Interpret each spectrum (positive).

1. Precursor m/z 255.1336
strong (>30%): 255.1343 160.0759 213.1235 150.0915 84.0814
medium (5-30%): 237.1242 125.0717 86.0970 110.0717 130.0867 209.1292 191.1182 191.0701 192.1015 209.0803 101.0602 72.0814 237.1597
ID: C12H19N2O4+; most likely C12H18N2O4 as [M+H]+. No structure assigned. This scan alone may not settle the call. RT = 43 s.
Possible structures for C12H18N2O4 [M+H]+ (probability): pyrraline, NC(CCCCn1c(C=O)ccc1CO)C(=O)O: 0.16; something else: 0.84
Assigned peaks: m/z 72.0814 C4H10N+; m/z 84.0814 C5H10N+; m/z 86.0970 C5H12N+; m/z 101.0602 C5H9O2+; m/z 125.0717 C6H9N2O+; m/z 130.0867 C6H12NO2+; m/z 150.0915 C9H12NO+; m/z 160.0759 C10H10NO+ (C2H9NO3 lost); m/z 191.0701 C11H11O3+ (CH8N2O lost); m/z 191.1182 C11H15N2O+ (CH2O2 + H2O lost); m/z 192.1015 C11H14NO2+ (CH5NO2 lost); m/z 209.1292 C11H17N2O2+ (CH2O2 lost); m/z 213.1235 C10H17N2O3+ (C2H2O lost); m/z 237.1242 C12H17N2O3+ (H2O lost); m/z 255.1343 C12H19N2O4+ precursor

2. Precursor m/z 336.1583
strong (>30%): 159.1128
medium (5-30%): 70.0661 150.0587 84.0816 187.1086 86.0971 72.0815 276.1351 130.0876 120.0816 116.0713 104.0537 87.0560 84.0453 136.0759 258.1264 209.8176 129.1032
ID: Tentatively Ser-Val-Met, CSCCC(NC(=O)C(NC(=O)C(N)CO)C(C)C)C(=O)O or a related isomer (C13H25N3O5S, [M+H]+). RT = 46 s.
Possible structures for C13H25N3O5S [M+H]+ (probability): Ser-Val-Met, CSCCC(NC(=O)C(NC(=O)C(N)CO)C(C)C)C(=O)O: 0.61; something else: 0.39
Assigned peaks: m/z 70.0661 C4H8N+; m/z 72.0815 C4H10N+; m/z 84.0453 C4H6NO+; m/z 84.0816 C5H10N+; m/z 86.0971 C5H12N+; m/z 87.0560 C3H7N2O+; m/z 104.0537 C4H10NS+; m/z 116.0713 C5H10NO2+; m/z 120.0816 C8H10N+; m/z 129.1032 C6H13N2O+; m/z 136.0759 C8H10NO+; m/z 150.0587 C5H12NO2S+; m/z 159.1128 C7H15N2O2+; m/z 187.1086 C8H15N2O3+

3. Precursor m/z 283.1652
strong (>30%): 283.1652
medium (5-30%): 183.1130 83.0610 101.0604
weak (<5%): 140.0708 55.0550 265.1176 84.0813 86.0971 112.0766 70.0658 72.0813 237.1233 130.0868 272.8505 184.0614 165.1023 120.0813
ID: Tentative composition C14H23N2O4+. RT = 63 s.
Possible structures for C14H23N2O4 [M]+ (probability): Cc1n(CCCCC(=O)O)cc[n+]1CCCCC(=O)O (in silico): 0.16; something else: 0.84
Assigned peaks: m/z 55.0550 C4H7+; m/z 70.0658 C4H8N+; m/z 72.0813 C4H10N+; m/z 83.0610 C4H7N2+; m/z 84.0813 C5H10N+; m/z 86.0971 C5H12N+; m/z 101.0604 C5H9O2+; m/z 112.0766 C6H10NO+; m/z 120.0813 C8H10N+; m/z 130.0868 C6H12NO2+; m/z 140.0708 C7H10NO2+; m/z 165.1023 C9H13N2O+; m/z 183.1130 C9H15N2O2+; m/z 184.0614 C8H10NO4+ (C6H13N lost); m/z 237.1233 C12H17N2O3+ (C2H6O lost); m/z 283.1652 C14H23N2O4+ precursor

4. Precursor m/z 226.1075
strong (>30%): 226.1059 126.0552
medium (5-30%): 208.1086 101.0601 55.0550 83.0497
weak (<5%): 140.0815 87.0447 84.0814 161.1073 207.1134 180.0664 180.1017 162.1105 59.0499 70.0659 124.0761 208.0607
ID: By mass alone: 161.1073 C10H13N2+, 126.0552 C6H8NO2+, 101.0601 C5H9O2+, 87.0447 C4H7O2+, 84.0814 C5H10N+, 83.0497 C5H7O+. RT = 55 s

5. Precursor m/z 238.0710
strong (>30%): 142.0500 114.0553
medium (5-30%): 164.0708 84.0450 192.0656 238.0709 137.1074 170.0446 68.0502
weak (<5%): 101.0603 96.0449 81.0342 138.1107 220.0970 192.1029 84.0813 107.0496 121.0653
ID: [M+H]+ of C11H11NO5; best candidate, uncertain: O=C(CN1C(=O)CCC1C(=O)O)c1ccco1. Likely class: Carboxylic acids and derivatives. RT = 54 s.
Possible structures for C11H11NO5 [M+H]+ (probability): O=C(CN1C(=O)CCC1C(=O)O)c1ccco1: 0.68; something else: 0.32
Assigned peaks: m/z 68.0502 C4H6N+; m/z 81.0342 C5H5O+; m/z 84.0450 C4H6NO+; m/z 96.0449 C5H6NO+; m/z 101.0603 C5H9O2+; m/z 114.0553 C5H8NO2+; m/z 142.0500 C6H8NO3+ (C5H4O2 lost); m/z 164.0708 C9H10NO2+ (C2H2O3 lost); m/z 170.0446 C7H8NO4+ (C4H4O lost); m/z 192.0656 C10H10NO3+ (CH2O2 lost); m/z 238.0709 C11H12NO5+ precursor

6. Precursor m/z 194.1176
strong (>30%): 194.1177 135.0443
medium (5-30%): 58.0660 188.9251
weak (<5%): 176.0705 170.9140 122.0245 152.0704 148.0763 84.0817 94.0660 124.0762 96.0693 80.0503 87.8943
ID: [M]+ of C11H16NO2; best candidate, uncertain: (4-carboxyphenyl)methyl-trimethylazanium, C[N+](C)(C)Cc1ccc(C(=O)O)cc1. RT = 59 s.
Possible structures for C11H16NO2 [M]+ (probability): (4-carboxyphenyl)methyl-trimethylazanium, C[N+](C)(C)Cc1ccc(C(=O)O)cc1: 0.54; (3-carboxyphenyl)methyl-trimethylazanium, C[N+](C)(C)Cc1cccc(C(=O)O)c1: 0.06; something else: 0.40
Assigned peaks: m/z 58.0660 C3H8N+; m/z 84.0817 C5H10N+; m/z 94.0660 C6H8N+; m/z 122.0245 C6H4NO2+ (C5H12 lost); m/z 124.0762 C7H10NO+ (C4H6O lost); m/z 135.0443 C8H7O2+ (C3H9N lost); m/z 148.0763 C9H10NO+ (C2H6O lost); m/z 152.0704 C8H10NO2+ (C3H6 lost); m/z 194.1177 C11H16NO2+ precursor

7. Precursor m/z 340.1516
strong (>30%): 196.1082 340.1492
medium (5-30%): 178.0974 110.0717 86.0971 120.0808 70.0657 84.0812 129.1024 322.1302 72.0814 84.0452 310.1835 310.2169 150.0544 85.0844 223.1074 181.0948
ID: By mass alone: 129.1024 C6H13N2O+, 120.0808 C8H10N+, 110.0717 C5H8N3+, 86.0971 C5H12N+, 84.0812 C5H10N+, 84.0452 C4H6NO+, 72.0814 C4H10N+, 70.0657 C4H8N+. Tentative formulas, best first: C16H18N7O2+, score 0.21. RT = 49 s

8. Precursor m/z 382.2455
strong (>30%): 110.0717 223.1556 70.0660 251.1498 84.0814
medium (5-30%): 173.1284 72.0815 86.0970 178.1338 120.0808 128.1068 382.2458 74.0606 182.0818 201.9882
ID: Tentatively CCC(C)C(NC(=O)C(Cc1cnc[nH]1)NC(=O)C(N)CC(C)C)C(=O)O or a related isomer (C18H31N5O4, [M+H]+). RT = 66 s.
Assigned peaks: m/z 70.0660 C4H8N+; m/z 72.0815 C4H10N+; m/z 74.0606 C3H8NO+; m/z 84.0814 C5H10N+; m/z 86.0970 C5H12N+; m/z 110.0717 C5H8N3+; m/z 120.0808 C8H10N+; m/z 128.1068 C7H14NO+; m/z 173.1284 C8H17N2O2+; m/z 178.1338 C10H16N3+; m/z 182.0818 C9H12NO3+; m/z 223.1556 C11H19N4O+; m/z 251.1498 C12H19N4O2+; m/z 382.2458 C18H32N5O4+ precursor

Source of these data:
Organism: Homo sapiens
Acquired on: Q Exactive
Study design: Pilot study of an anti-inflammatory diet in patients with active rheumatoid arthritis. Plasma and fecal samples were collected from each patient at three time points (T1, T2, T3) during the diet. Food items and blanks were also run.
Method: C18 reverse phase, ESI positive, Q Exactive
Extract: methanol-water (1:1)
Clinical group: rheumatoid arthritis
Material: feces
Treatment: anti-inflammatory diet
Time: visit T2
Data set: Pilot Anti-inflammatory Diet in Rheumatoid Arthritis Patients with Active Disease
